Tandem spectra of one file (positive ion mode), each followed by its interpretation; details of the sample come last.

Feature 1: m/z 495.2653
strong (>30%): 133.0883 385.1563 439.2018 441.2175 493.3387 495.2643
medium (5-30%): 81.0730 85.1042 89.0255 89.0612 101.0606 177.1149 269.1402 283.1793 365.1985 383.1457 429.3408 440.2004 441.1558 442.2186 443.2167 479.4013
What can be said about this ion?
Losses from the precursor: C4H8 to 439.2018. By mass alone: 89.0612 C4H9O2+. Elutes at 8.1 min.

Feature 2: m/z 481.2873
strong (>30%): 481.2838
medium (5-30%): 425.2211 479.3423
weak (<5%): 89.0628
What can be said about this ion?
Tentative composition C32H37N2O2+. This scan alone may not settle the call. Elutes at 8.2 min.

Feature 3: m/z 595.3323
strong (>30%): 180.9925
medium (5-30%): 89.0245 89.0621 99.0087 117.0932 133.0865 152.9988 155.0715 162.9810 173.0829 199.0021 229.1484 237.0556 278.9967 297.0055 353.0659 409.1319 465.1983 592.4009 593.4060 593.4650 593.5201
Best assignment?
By mass alone: 155.0715 C8H11O3+, 99.0087 C4H3O3+, 89.0245 C3H5O3+. Elutes at 8.4 min.

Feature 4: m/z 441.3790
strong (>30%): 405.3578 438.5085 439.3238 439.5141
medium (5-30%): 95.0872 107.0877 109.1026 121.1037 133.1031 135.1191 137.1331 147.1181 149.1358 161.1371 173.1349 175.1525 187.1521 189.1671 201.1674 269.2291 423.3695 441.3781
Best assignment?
Losses from the precursor: H2O to 423.3695, 2 H2O to 405.3578. By mass alone: 147.1181 C11H15+, 137.1331 C10H17+, 109.1026 C8H13+. Elutes at 8.4 min.

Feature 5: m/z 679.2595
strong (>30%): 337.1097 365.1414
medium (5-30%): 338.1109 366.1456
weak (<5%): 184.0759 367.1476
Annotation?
Candidate ion formulas, none certain: C28H43N2O17+ 0.08. Elutes at 8.6 min.

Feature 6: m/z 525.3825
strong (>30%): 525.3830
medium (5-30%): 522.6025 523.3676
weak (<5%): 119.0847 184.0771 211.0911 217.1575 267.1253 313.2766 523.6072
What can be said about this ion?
Tentative composition C28H54NaO7+. This scan alone may not settle the call. Elutes at 8.6 min.

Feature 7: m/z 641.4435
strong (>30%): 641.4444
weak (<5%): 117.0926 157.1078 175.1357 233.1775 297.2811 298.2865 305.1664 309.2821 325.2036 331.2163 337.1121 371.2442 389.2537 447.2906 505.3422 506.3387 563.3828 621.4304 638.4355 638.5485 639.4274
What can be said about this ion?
By mass alone: 117.0926 C6H13O2+. Elutes at 8.6 min.

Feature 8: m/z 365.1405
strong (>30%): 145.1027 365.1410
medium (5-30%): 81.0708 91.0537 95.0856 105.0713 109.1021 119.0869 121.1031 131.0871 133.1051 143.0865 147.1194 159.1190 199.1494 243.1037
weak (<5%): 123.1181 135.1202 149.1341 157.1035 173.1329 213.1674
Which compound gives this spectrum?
Tentative composition C22H21O5+. Elutes at 8.8 min.
Peaks: 365.1410 precursor; 243.1037 C15H15O3+; 145.1027 C11H13+; 143.0865 C11H11+; 131.0871 C10H11+; 119.0869 C9H11+; 109.1021 C8H13+; 105.0713 C8H9+; 95.0856 C7H11+; 91.0537 C7H7+; 81.0708 C6H9+

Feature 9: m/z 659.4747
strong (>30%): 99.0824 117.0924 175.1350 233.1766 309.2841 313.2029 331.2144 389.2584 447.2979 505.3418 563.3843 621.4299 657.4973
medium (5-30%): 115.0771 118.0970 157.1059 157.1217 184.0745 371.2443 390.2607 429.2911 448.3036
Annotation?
By mass alone: 117.0924 C6H13O2+, 115.0771 C6H11O2+. Elutes at 8.8 min.

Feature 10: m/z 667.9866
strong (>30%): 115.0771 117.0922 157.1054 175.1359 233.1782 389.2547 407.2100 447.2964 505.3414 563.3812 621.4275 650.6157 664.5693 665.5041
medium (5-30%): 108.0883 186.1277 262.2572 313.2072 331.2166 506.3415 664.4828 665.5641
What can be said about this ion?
By mass alone: 117.0922 C6H13O2+, 115.0771 C6H11O2+. Elutes at 8.9 min.

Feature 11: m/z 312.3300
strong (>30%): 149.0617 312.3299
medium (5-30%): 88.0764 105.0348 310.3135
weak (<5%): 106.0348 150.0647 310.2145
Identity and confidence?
Composition C20H42NO+; not identified further. This scan alone may not settle the call. Elutes at 8.9 min.

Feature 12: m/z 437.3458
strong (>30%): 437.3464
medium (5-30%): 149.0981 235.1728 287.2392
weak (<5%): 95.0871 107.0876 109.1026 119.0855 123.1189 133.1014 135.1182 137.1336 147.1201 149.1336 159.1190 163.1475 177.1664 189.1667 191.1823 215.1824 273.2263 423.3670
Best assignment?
Composition C30H45O2+; not identified further. This scan alone may not settle the call. Elutes at 8.9 min.

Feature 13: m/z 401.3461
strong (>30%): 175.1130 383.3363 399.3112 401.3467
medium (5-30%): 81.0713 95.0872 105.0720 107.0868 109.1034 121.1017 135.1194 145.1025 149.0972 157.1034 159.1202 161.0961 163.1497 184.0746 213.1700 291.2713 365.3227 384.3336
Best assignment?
Composition C27H45O2+; not identified further. This scan alone may not settle the call. Elutes at 9.0 min.

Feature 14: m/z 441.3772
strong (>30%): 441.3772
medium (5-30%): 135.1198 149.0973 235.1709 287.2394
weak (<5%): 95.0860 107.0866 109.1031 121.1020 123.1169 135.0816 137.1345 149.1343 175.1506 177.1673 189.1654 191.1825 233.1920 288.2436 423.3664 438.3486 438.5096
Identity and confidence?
[M+H]+ of C30H48O2, probably 11-oxo-alpha-amyrin, CC1CCC2(C)CCC3(C)C(=CC(=O)C4C5(C)CCC(O)C(C)(C)C5CCC43C)C2C1C. Elutes at 9.0 min.
Structure candidates for C30H48O2 [M+H]+, most likely first: 11-oxo-alpha-amyrin, CC1CCC2(C)CCC3(C)C(=CC(=O)C4C5(C)CCC(O)C(C)(C)C5CCC43C)C2C1C 0.71; 11-oxo-beta-amyrin, CC1(C)CCC2(C)CCC3(C)C(=CC(=O)C4C5(C)CCC(O)C(C)(C)C5CCC43C)C2C1 0.16; not listed 0.13
Peaks: 441.3772 precursor; 423.3664 C30H47O+; 287.2394 C20H31O+; 235.1709 C15H23O2+; 233.1920 C16H25O+; 189.1654 C14H21+; 149.1343 C11H17+; 149.0973 C10H13O+; 135.0816 C9H11O+; 123.1169 C9H15+; 121.1020 C9H13+; 107.0866 C8H11+; 95.0860 C7H11+

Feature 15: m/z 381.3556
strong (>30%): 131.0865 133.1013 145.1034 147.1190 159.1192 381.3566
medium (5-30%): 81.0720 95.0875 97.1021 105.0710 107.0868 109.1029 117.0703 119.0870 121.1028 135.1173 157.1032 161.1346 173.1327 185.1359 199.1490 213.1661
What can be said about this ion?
Tentative composition C28H45+. This scan alone may not settle the call. Some main peaks are unassigned, so the spectrum may be mixed. Elutes at 9.0 min.

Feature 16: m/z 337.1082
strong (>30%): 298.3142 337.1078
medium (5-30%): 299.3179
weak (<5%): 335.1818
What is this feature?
Tentative composition C18H18NaO5+. This scan alone may not settle the call. Elutes at 9.1 min.

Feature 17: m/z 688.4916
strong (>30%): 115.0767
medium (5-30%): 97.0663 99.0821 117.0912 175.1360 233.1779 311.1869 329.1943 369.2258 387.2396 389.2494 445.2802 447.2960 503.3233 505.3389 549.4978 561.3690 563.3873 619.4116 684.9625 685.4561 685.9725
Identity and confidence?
By mass alone: 115.0767 C6H11O2+, 99.0821 C6H11O+, 97.0663 C6H9O+. Elutes at 9.1 min.

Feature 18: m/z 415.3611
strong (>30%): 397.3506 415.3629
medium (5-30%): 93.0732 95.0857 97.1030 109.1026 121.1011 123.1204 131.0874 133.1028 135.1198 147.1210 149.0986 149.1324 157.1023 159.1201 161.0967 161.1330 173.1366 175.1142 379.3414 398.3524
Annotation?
Losses from the precursor: H2O to 397.3506, 2 H2O to 379.3414. By mass alone: 161.1330 C12H17+, 157.1023 C12H13+, 133.1028 C10H13+, 131.0874 C10H11+, 121.1011 C9H13+, 109.1026 C8H13+, 95.0857 C7H11+. Elutes at 9.2 min.

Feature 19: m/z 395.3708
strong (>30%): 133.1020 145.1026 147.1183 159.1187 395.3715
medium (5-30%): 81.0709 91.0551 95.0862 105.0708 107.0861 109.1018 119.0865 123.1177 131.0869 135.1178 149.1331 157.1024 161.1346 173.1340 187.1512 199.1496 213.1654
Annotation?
Likely formula C29H50O2 ([M+H-2H2O]+, ion C29H47+). Likely class: Steroids and steroid derivatives. Elutes at 9.2 min.
Peaks: 395.3715 precursor; 213.1654 C16H21+; 199.1496 C15H19+; 173.1340 C13H17+; 159.1187 C12H15+; 157.1024 C12H13+; 149.1331 C11H17+; 147.1183 C11H15+; 145.1026 C11H13+; 135.1178 C10H15+; 133.1020 C10H13+; 131.0869 C10H11+; 123.1177 C9H15+; 119.0865 C9H11+; 109.1018 C8H13+; 107.0861 C8H11+; 105.0708 C8H9+; 95.0862 C7H11+; 91.0551 C7H7+; 81.0709 C6H9+

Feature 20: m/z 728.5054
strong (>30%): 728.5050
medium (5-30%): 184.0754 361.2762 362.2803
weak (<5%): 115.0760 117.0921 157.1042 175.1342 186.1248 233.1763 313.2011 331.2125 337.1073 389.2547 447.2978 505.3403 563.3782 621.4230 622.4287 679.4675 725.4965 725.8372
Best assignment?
By mass alone: 117.0921 C6H13O2+. Elutes at 9.3 min.

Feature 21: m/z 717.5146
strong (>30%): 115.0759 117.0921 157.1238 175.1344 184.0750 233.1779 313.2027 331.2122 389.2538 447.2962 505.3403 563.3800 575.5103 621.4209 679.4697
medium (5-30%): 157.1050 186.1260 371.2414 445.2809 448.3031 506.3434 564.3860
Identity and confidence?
By mass alone: 157.1238 C9H17O2+, 117.0921 C6H13O2+. Elutes at 9.3 min.

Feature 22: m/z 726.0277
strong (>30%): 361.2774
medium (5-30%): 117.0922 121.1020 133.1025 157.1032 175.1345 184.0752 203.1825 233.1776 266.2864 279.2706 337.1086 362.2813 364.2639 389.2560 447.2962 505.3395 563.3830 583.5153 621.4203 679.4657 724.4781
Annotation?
By mass alone: 133.1025 C10H13+, 121.1020 C9H13+, 117.0922 C6H13O2+. Elutes at 9.3 min.

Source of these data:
Organism or sample type: Homo sapiens
Acquired on: maXis
Preparation in this study: Samples extracted with ethanol; C18 reversed-phase UPLC on a Bruker maXis Impact QTOF, positive polarity LC-MS/MS.
Clinical group: healthy late preterm infant
Material: oral cavity swab
Method: C18 RP-UPLC maXis Impact positive mode
